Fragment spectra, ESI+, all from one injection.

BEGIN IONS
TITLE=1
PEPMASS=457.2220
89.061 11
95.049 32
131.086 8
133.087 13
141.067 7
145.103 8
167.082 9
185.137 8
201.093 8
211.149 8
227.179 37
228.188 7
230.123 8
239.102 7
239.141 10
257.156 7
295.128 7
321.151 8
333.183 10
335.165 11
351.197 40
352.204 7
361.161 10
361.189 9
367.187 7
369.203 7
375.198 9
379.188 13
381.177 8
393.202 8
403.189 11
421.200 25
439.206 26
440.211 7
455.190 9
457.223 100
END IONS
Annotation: Precursor loses 2 H2O to 421.200, 3 H2O to 403.189. By mass alone: 95.049 C6H7O+. Formula: undetermined. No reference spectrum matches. Retention time: 2.8 min.

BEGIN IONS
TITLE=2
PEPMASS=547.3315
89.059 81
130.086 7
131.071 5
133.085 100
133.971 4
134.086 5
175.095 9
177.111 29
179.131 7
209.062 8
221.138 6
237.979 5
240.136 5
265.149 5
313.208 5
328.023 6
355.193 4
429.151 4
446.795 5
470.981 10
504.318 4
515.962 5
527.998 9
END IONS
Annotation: Likely dodecaethylene glycol, OCCOCCOCCOCCOCCOCCOCCOCCOCCOCCOCCOCCO (C24H50O13, [M+H]+). Class: Organooxygen compounds. Retention time: 2.1 min.
Peak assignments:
  221.138 C10H21O5+ from *CCOCCOCCOCCOCCO
  177.111 C8H17O4+ from *CCOCCOCCOCCO
  175.095 C8H15O4+
  133.085 C6H13O3+ from *CCOCCOCCO
  131.071 C6H11O3+
  89.059 C4H9O2+ from *CCOCCO
Chance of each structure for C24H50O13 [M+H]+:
  dodecaethylene glycol, OCCOCCOCCOCCOCCOCCOCCOCCOCCOCCOCCOCCO: 0.83
  OCCOCCOCCOCCOCCOCCCCOCCOCCOCCOCCOCCOO: 0.05
  not listed: 0.12

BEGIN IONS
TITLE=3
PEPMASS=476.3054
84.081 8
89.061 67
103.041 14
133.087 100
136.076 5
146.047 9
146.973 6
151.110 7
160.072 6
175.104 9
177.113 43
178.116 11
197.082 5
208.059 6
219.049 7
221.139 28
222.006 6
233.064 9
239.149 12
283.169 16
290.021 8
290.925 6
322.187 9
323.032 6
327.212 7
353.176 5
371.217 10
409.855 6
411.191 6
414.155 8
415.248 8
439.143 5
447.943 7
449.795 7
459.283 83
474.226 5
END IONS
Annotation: Tentative composition C20H46NO11+. Retention time: 1.0 min.

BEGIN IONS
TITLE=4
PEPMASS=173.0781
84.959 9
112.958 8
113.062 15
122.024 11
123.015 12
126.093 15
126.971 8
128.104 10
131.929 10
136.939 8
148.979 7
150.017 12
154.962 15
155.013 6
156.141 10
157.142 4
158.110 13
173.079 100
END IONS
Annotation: Tentative composition C6H14NaO4+. This spectrum alone may not be enough to confirm it. Retention time: 0.7 min.

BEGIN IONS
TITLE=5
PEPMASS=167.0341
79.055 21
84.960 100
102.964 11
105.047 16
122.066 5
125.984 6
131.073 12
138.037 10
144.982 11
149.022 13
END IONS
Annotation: Tentative composition C8H7O4+. Some main peaks are unassigned, so the spectrum may be mixed. Retention time: 1.3 min.

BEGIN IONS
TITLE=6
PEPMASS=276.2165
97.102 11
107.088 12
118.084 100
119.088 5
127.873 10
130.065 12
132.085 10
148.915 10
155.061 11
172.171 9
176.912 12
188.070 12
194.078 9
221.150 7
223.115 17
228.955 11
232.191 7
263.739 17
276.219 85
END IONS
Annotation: By mass alone: 97.102 C7H13+. Formula: undetermined. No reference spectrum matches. Retention time: 2.5 min.

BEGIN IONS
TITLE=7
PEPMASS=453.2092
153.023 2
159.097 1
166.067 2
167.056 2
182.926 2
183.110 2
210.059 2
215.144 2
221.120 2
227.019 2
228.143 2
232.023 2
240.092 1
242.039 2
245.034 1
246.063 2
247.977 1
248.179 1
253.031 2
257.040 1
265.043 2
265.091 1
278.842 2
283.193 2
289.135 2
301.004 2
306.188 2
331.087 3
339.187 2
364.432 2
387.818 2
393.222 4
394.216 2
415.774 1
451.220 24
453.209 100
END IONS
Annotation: Tentative composition C18H38KO10+. This ion alone may not settle the call. Retention time: 0.8 min.

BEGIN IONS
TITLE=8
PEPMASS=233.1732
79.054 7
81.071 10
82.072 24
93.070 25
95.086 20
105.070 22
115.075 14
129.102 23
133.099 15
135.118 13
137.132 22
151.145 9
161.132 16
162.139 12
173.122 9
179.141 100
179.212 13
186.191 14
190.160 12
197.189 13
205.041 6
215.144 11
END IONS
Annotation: Precursor loses 3 H2O to 179.141. By mass alone: 115.075 C6H11O2+. Formula: undetermined. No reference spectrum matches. Retention time: 2.5 min.

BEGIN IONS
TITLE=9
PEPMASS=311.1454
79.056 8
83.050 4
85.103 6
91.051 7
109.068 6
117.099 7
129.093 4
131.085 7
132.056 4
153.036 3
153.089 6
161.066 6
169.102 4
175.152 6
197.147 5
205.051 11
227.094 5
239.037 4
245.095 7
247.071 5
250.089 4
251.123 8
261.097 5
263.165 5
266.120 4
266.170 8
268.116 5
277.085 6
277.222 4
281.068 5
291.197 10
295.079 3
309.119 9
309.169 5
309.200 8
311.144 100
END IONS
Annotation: Precursor loses C2H4O2 to 251.123. By mass alone: 131.085 C10H11+, 83.050 C5H7O+. Formula: undetermined. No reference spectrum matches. Retention time: 2.6 min.

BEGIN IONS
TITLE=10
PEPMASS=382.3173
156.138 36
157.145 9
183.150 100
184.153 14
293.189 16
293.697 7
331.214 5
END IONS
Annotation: Tentative composition C20H40N5O2+. This ion alone may not settle the call. Retention time: 1.6 min.
Peak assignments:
  183.150 C10H19N2O+
  157.145 C7H17N4+
  156.138 C9H18NO+

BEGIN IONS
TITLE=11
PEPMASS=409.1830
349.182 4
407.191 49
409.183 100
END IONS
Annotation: Tentative composition C16H34KO9+. This ion alone may not settle the call. Retention time: 0.6 min.

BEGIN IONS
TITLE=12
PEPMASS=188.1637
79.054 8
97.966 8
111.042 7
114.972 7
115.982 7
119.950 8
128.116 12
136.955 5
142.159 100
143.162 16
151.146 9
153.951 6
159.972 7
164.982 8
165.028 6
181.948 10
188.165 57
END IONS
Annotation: Precursor loses CH2O2 to 142.159. By mass alone: 142.159 C9H20N+. Formula candidates: C10H22NO2+ (score 0.10, explains 25%). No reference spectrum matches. Retention time: 2.7 min.

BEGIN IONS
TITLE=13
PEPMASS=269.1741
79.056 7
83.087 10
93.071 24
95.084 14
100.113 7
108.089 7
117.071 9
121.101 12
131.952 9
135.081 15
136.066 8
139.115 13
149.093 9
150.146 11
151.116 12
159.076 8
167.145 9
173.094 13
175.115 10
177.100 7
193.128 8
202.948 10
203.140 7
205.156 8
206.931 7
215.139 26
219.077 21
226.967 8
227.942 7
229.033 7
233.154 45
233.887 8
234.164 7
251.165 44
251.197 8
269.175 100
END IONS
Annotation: Composition C15H25O4+; not identified further. Retention time: 0.8 min.

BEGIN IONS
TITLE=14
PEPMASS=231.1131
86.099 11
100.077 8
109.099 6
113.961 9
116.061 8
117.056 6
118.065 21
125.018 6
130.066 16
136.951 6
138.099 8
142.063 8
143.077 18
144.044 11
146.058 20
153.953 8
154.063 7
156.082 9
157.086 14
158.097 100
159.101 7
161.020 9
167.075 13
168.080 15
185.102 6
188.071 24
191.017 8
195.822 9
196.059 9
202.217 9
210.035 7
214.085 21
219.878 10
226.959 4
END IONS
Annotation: Composition C13H15N2O2+; not identified further. Retention time: 0.7 min.

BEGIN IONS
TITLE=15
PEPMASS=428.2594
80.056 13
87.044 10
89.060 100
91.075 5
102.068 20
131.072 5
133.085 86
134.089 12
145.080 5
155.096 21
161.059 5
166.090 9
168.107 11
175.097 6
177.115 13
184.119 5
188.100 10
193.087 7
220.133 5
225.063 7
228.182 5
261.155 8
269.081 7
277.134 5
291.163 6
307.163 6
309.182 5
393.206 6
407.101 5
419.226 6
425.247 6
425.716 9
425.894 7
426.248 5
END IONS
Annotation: By mass alone: 89.060 C4H9O2+, 87.044 C4H7O2+. Formula: undetermined. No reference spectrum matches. Retention time: 2.5 min.

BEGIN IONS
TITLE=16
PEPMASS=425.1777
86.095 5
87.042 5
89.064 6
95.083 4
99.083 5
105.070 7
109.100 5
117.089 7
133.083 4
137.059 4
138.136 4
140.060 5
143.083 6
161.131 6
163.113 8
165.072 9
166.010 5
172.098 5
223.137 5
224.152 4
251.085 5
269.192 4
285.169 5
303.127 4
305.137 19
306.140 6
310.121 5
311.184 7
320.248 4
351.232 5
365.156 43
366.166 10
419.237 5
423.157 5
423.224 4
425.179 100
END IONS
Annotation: Precursor loses C2H4O2 to 365.156. By mass alone: 105.070 C8H9+. Formula: undetermined. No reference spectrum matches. Retention time: 2.8 min.

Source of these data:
Organism: Homo sapiens
Instrument: maXis
Study design: Fecal samples from American Gut Project participants, a subset chosen for high or low plant consumption.
Preparation in this study: Fecal samples extracted with ethanol; C18 reversed-phase UPLC on a Bruker maXis Impact, positive-mode LC-MS/MS.
Run details: material: feces; extract: ethanol; method: C18 RP-UPLC, Bruker maXis Impact, positive mode
Data set: AGP high/low plant consumption subset
